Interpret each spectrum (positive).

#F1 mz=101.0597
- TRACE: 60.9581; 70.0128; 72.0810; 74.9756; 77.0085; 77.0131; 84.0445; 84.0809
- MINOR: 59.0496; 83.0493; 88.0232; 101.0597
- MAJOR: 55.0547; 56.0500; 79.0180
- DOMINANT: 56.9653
Ion formula probably C5H9O2+. Much of the strong signal is not assigned to this ion. Retention 17 s.

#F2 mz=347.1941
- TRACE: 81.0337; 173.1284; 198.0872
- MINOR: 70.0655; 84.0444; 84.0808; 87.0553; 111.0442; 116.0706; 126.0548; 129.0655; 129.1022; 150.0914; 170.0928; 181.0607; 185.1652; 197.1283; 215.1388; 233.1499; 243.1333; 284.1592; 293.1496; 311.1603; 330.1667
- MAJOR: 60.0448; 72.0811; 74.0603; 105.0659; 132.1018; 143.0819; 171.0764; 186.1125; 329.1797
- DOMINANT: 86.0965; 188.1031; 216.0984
Tentatively Ser-Gln-Ile, CCC(C)C(NC(=O)C(CCC(N)=O)NC(=O)C(N)CO)C(=O)O or a related isomer (C14H26N4O6, [M+H]+). Confidence 0.51. Retention 38 s.
Annotated peaks: 60.0448 = C2H6NO+ | 70.0655 = C4H8N+ | 72.0811 = C4H10N+ | 74.0603 = C3H8NO+ | 81.0337 = C5H5O+ | 84.0444 = C4H6NO+ | 84.0808 = C5H10N+ | 86.0965 = C5H12N+ | 87.0553 = C3H7N2O+ | 105.0659 = C3H9N2O2+ | 111.0442 = C6H7O2+ | 116.0706 = C5H10NO2+ | 126.0548 = C6H8NO2+ | 129.0655 = C5H9N2O2+ | 129.1022 = C6H13N2O+ | 132.1018 = C6H14NO2+ | 143.0819 = C6H11N2O2+ | 150.0914 = C9H12NO+ | 170.0928 = C7H12N3O2+ | 171.0764 = C7H11N2O3+ | 173.1284 = C8H17N2O2+ | 181.0607 = C8H9N2O3+ | 185.1652 = C10H21N2O+ | 186.1125 = C9H16NO3+ | 188.1031 = C7H14N3O3+ | 197.1283 = C10H17N2O2+ | 198.0872 = C8H12N3O3+ | 215.1388 = C10H19N2O3+ | 216.0984 = C8H14N3O4+ | 233.1499 = C10H21N2O4+ | 243.1333 = C11H19N2O4+ | 284.1592 = C13H22N3O4+ | 330.1667 = C14H24N3O6+
Ranked candidates for C14H26N4O6 [M+H]+: Ser-Gln-Ile, CCC(C)C(NC(=O)C(CCC(N)=O)NC(=O)C(N)CO)C(=O)O: 12% | Gln-Ser-Ile, CCC(C)C(NC(=O)C(CO)NC(=O)C(N)CCC(N)=O)C(=O)O: 5% | Ser-Gln-Leu, CC(C)CC(NC(=O)C(CCC(N)=O)NC(=O)C(N)CO)C(=O)O: 4% | Gln-Ser-Leu, CC(C)CC(NC(=O)C(CO)NC(=O)C(N)CCC(N)=O)C(=O)O: 3% | none of these: 76%

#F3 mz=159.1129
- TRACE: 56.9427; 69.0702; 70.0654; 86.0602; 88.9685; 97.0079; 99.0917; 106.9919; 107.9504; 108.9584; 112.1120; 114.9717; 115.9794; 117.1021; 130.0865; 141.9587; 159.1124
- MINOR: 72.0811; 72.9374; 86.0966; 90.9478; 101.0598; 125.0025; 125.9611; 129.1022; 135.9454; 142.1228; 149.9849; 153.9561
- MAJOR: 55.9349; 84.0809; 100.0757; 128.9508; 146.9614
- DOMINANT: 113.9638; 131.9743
Likely formula C7H14N2O2 ([M+H]+, ion C7H15N2O2+). Much of the strong signal is not assigned to this ion. Retention 25 s.

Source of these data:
Source: Rattus norvegicus
Acquired on: maXis
Study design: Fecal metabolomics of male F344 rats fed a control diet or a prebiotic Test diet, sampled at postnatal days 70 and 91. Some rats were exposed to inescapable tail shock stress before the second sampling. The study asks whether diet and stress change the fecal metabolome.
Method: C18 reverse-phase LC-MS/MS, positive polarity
Material: feces
Project: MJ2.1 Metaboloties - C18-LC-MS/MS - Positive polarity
